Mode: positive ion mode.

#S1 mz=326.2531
159.070 13
160.074 9 C10H10NO+
172.076 36 C11H10NO+
173.079 9
184.079 8
185.085 9
198.091 18 C13H12NO+
199.100 8
324.232 36
326.251 100 precursor
Best ion formula, uncertain: C22H32NO+. (p = 0.77). Observed at 312 s.
Possible structures for C22H31NO [M+H]+ (probability): 3-[(E)-dodec-1-enyl]-2-methyl-1H-quinolin-4-one, CCCCCCCCCCC=Cc1c(C)[nH]c2ccccc2c1=O: 14% | 2-[(E)-tridec-4-enyl]-1H-quinolin-4-one, CCCCCCCCC=CCCCc1cc(=O)c2ccccc2[nH]1: 7% | 2-[(Z)-dodec-5-enyl]-1-methylquinolin-4-one, CCCCCCC=CCCCCc1cc(=O)c2ccccc2n1C: 5% | 2-[(E)-dodec-1-enyl]-1-methylquinolin-4-one, CCCCCCCCCCC=Cc1cc(=O)c2ccccc2n1C: 4% | 1-ethyl-2-[(E)-undec-1-enyl]quinolin-4-one, CCCCCCCCCC=Cc1cc(=O)c2ccccc2n1CC: 3% | not listed: 67%

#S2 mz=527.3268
154.119 9
169.047 8 C6H10NaO4+
187.055 13
211.129 57 C10H20NaO3+
212.137 16
357.188 100
358.201 9
381.265 99
382.261 40
437.229 7
[M+Na]+ of C26H48O9; probably Rha-C10-C10, CCCCCCCC(CC(=O)O)OC(=O)CC(CCCCCCC)OC1OC(C)C(O)C(O)C1O or a near isomer. (p = 0.79). Observed at 312 s.
Possible structures for C26H48O9 [M+Na]+ (probability): Rha-C10-C10, CCCCCCCC(CC(=O)O)OC(=O)CC(CCCCCCC)OC1OC(C)C(O)C(O)C1O: 79% | not listed: 21%

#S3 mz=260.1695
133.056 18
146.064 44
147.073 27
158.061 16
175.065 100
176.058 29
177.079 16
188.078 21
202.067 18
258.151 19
Reads as calcium adduct ion (CaC15H26N+). A better scan would help confirm this. (p = 0.67). Observed at 308 s.

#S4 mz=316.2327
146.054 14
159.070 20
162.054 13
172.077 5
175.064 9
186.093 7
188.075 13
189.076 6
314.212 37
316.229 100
Ion C20H30NO2+, likely [M+H]+ of C20H29NO2; structure open. Observed at 312 s.

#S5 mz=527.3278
85.876 5
169.048 13
187.053 15
193.118 5 C10H18NaO2+
211.132 55
212.146 9
252.160 5
357.187 81
381.262 100 C20H38NaO5+
382.271 23
[M+Na]+ of C26H48O9; probably Rha-C10-C10, CCCCCCCC(CC(=O)O)OC(=O)CC(CCCCCCC)OC1OC(C)C(O)C(O)C1O or a near isomer. (p = 0.78). Observed at 310 s.
Possible structures for C26H48O9 [M+Na]+ (probability): Rha-C10-C10, CCCCCCCC(CC(=O)O)OC(=O)CC(CCCCCCC)OC1OC(C)C(O)C(O)C1O: 78% | not listed: 22%

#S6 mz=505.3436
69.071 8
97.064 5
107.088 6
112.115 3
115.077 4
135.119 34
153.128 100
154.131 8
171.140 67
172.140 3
[M+H]+ of C26H48O9; probably Rha-C10-C10, CCCCCCCC(CC(=O)O)OC(=O)CC(CCCCCCC)OC1OC(C)C(O)C(O)C1O or a near isomer. Some main peaks are unassigned, so the spectrum may be mixed. Observed at 308 s.

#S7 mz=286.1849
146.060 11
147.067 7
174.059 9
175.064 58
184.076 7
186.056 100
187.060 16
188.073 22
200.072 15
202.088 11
Reads as calcium adduct ion (CaC15H29NNa+). (p = 0.79). Observed at 308 s.

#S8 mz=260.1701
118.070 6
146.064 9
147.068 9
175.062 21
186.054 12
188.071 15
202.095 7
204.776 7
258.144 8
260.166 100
Reads as calcium adduct ion (CaC15H26N+). A better scan would help confirm this. (p = 0.71). Observed at 310 s.

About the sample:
Sample origin: Pseudomonas aeruginosa
Mass spectrometer: microTOF LC
Preparation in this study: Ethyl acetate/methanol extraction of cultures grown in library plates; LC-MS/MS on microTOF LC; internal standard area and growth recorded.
Strain: PA14
Genotype: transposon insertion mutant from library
Extract: ethyl acetate/methanol
Project: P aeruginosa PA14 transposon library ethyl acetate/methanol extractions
